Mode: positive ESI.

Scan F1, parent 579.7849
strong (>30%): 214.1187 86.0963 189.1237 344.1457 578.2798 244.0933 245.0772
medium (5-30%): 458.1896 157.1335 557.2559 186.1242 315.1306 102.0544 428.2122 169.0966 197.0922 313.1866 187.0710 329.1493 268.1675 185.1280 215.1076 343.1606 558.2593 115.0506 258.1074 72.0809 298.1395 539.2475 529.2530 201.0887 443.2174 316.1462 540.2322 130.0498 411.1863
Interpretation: Low-mass fragments fit 157.1335 C8H17N2O+, 130.0498 C5H8NO3+, 102.0544 C4H8NO2+, 86.0963 C5H12N+, 72.0809 C4H10N+. No confident formula. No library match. RT = 220 s

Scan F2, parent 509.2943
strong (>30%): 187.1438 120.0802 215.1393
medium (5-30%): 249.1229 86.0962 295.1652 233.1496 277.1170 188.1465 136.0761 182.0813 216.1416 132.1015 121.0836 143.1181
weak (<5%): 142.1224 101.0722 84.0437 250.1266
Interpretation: Likely formula C25H40N4O7 ([M+H]+, ion C25H41N4O7+). RT = 218 s.
Peak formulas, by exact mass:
  84.0437 = C4H6NO+
  86.0962 = C5H12N+
  120.0802 = C8H10N+
  132.1015 = C6H14NO2+
  136.0761 = C8H10NO+
  142.1224 = C8H16NO+
  143.1181 = C7H15N2O+
  182.0813 = C9H12NO3+
  187.1438 = C9H19N2O2+
  215.1393 = C10H19N2O3+
  233.1496 = C10H21N2O4+
  249.1229 = C13H17N2O3+
  277.1170 = C14H17N2O4+
  295.1652 = C15H23N2O4+

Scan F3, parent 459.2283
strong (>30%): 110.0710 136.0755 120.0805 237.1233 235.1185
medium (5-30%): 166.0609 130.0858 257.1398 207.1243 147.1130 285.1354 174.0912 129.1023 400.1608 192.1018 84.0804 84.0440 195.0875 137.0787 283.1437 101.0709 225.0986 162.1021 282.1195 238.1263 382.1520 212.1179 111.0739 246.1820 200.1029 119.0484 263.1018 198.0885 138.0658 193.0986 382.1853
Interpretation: Low-mass fragments fit 162.1021 C9H12N3+, 147.1130 C6H15N2O2+, 138.0658 C6H8N3O+, 136.0755 C8H10NO+, 130.0858 C6H12NO2+, 129.1023 C6H13N2O+, 120.0805 C8H10N+, 110.0710 C5H8N3+, 101.0709 C4H9N2O+, 84.0804 C5H10N+, 84.0440 C4H6NO+. No confident formula. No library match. RT = 226 s

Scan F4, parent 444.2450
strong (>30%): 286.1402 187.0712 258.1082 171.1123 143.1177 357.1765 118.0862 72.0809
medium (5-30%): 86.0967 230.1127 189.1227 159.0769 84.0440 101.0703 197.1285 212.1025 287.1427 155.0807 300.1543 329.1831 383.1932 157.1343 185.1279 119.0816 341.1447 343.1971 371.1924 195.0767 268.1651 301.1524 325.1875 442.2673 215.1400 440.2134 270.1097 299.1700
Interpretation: Low-mass fragments fit 143.1177 C7H15N2O+, 119.0816 C4H11N2O2+, 118.0862 C5H12NO2+, 101.0703 C4H9N2O+, 86.0967 C5H12N+, 84.0440 C4H6NO+, 72.0809 C4H10N+. No confident formula. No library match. RT = 220 s

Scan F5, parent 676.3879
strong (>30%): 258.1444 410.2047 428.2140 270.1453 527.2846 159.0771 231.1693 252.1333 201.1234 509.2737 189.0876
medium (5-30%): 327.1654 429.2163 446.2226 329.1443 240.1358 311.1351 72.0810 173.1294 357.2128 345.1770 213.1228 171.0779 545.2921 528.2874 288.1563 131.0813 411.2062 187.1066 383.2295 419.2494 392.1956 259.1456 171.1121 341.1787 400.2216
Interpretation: Best ion formula, uncertain: C29H54N7O11+. RT = 221 s.
Peak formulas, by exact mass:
  72.0810 = C4H10N+
  131.0813 = C5H11N2O2+
  159.0771 = C6H11N2O3+
  171.0779 = C10H9N3+•
  171.1121 = C8H15N2O2+
  187.1066 = C8H15N2O3+
  201.1234 = C9H17N2O3+
  213.1228 = C10H17N2O3+
  231.1693 = C11H23N2O3+
  252.1333 = C12H18N3O3+
  258.1444 = C11H20N3O4+
  288.1563 = C13H18N7O+
  311.1351 = C13H19N4O5+
  345.1770 = C14H25N4O6+
  410.2047 = C20H30N2O7+•
  419.2494 = C18H35N4O7+
  428.2140 = C18H30N5O7+
  446.2226 = C18H32N5O8+
  545.2921 = C23H41N6O9+

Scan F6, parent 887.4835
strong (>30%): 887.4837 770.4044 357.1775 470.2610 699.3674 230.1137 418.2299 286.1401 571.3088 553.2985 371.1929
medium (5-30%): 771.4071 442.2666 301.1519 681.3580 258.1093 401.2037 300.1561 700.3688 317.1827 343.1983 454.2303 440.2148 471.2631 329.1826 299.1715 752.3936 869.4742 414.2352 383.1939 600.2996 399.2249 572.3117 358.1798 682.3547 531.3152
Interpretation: Best ion formula, uncertain: C38H67N10O14+. RT = 219 s.
Peak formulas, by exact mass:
  258.1093 = C11H12N7O+
  301.1519 = C13H17N8O+
  383.1939 = C18H23N8O2+
  682.3547 = C33H52N3O12+
  869.4742 = C38H65N10O13+
  887.4837 = precursor

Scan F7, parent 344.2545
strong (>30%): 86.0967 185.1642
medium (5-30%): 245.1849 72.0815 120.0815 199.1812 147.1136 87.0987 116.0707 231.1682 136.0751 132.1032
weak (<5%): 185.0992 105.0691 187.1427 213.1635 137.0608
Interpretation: Likely formula C17H33N3O4 ([M+H]+, ion C17H34N3O4+). A better scan would help confirm this. RT = 223 s.
Peak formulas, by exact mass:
  72.0815 = C4H10N+
  86.0967 = C5H12N+
  105.0691 = C8H9+
  116.0707 = C5H10NO2+
  120.0815 = C8H10N+
  136.0751 = C8H10NO+
  185.1642 = C10H21N2O+
  213.1635 = C16H21+
  245.1849 = C12H25N2O3+

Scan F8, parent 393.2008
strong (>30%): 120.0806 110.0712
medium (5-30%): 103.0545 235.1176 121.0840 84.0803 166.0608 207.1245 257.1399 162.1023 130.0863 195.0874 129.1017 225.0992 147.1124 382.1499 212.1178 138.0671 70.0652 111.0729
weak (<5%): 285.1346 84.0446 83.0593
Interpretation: Low-mass fragments fit 162.1023 C9H12N3+, 147.1124 C6H15N2O2+, 130.0863 C6H12NO2+, 120.0806 C8H10N+, 110.0712 C5H8N3+, 103.0545 C8H7+, 84.0803 C5H10N+, 70.0652 C4H8N+. Ranked ion formulas (unconfirmed): C19H26N6NaO2+, score 0.44. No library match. RT = 220 s

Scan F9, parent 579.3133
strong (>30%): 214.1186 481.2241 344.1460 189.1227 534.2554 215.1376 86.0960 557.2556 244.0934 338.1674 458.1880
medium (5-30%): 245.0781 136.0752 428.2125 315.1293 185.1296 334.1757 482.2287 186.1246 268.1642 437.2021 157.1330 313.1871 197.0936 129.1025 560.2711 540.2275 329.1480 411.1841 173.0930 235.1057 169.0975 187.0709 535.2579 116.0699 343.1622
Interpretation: Mass differences fit C2H7N to 534.2554. Low-mass fragments fit 157.1330 C8H17N2O+, 129.1025 C6H13N2O+, 116.0699 C5H10NO2+, 86.0960 C5H12N+. No confident formula. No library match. RT = 219 s

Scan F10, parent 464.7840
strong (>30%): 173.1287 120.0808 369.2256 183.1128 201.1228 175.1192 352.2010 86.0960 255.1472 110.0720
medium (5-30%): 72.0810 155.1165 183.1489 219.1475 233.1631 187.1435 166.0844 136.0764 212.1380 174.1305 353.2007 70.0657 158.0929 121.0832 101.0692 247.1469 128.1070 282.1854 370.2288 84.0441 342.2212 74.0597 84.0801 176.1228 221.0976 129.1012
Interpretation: Low-mass fragments fit 128.1070 C7H14NO+, 120.0808 C8H10N+, 86.0960 C5H12N+, 84.0801 C5H10N+, 84.0441 C4H6NO+, 74.0597 C3H8NO+, 72.0810 C4H10N+, 70.0657 C4H8N+. No confident formula. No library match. RT = 223 s

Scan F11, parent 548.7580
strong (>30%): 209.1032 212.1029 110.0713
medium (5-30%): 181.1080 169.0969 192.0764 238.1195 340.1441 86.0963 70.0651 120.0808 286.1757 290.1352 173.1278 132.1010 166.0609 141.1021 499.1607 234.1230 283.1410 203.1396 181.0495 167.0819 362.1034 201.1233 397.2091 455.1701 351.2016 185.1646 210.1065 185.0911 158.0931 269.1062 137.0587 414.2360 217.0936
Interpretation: Low-mass fragments fit 169.0969 C8H13N2O2+, 141.1021 C7H13N2O+, 120.0808 C8H10N+, 110.0713 C5H8N3+, 86.0963 C5H12N+, 70.0651 C4H8N+. No confident formula. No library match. RT = 226 s

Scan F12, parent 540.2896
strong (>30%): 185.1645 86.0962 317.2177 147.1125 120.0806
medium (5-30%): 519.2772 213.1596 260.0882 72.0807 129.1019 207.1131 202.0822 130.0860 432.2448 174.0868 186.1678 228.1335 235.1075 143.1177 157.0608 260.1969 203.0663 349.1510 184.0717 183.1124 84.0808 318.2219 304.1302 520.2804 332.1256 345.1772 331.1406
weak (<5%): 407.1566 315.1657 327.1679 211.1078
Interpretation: Low-mass fragments fit 174.0868 C6H12N3O3+, 157.0608 C6H9N2O3+, 147.1125 C6H15N2O2+, 143.1177 C7H15N2O+, 130.0860 C6H12NO2+, 129.1019 C6H13N2O+, 120.0806 C8H10N+, 86.0962 C5H12N+, 84.0808 C5H10N+, 72.0807 C4H10N+. No confident formula. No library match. RT = 216 s

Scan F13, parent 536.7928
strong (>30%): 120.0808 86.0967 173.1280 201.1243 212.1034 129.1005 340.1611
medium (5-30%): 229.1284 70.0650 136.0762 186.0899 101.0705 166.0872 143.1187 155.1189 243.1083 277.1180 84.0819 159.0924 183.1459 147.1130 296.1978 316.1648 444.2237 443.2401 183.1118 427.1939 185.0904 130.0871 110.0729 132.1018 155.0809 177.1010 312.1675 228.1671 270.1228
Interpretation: Low-mass fragments fit 173.1280 C8H17N2O2+, 147.1130 C6H15N2O2+, 136.0762 C8H10NO+, 132.1018 C6H14NO2+, 120.0808 C8H10N+, 101.0705 C4H9N2O+, 86.0967 C5H12N+, 70.0650 C4H8N+. No confident formula. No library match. RT = 225 s

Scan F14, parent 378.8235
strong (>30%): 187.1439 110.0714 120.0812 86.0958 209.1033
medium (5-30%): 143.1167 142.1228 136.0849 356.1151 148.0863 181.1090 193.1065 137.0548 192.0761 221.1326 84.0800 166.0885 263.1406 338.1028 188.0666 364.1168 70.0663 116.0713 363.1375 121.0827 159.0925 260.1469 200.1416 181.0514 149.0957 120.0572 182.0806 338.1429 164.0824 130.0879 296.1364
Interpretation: Low-mass fragments fit 149.0957 C10H13O+, 148.0863 C8H10N3+, 142.1228 C8H16NO+, 120.0812 C8H10N+, 86.0958 C5H12N+, 84.0800 C5H10N+. No confident formula. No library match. RT = 225 s

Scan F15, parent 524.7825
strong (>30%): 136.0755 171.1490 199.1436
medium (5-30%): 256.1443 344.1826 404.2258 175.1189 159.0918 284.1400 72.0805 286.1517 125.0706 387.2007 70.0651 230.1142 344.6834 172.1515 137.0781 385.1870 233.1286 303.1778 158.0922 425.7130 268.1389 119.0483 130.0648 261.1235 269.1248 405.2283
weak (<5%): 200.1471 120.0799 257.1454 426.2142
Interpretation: Low-mass fragments fit 171.1490 C9H19N2O+, 159.0918 C10H11N2+, 158.0922 C6H12N3O2+, 136.0755 C8H10NO+, 130.0648 C9H8N+, 125.0706 C6H9N2O+, 72.0805 C4H10N+, 70.0651 C4H8N+. No confident formula. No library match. RT = 222 s

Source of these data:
Source: Acinonyx jubatus
Acquired on: maXis
Method: C18 positive ESI maXis
Material: feces
Treatment: diet change to new meat diet
Health: healthy
Time: Pre-transition
Title: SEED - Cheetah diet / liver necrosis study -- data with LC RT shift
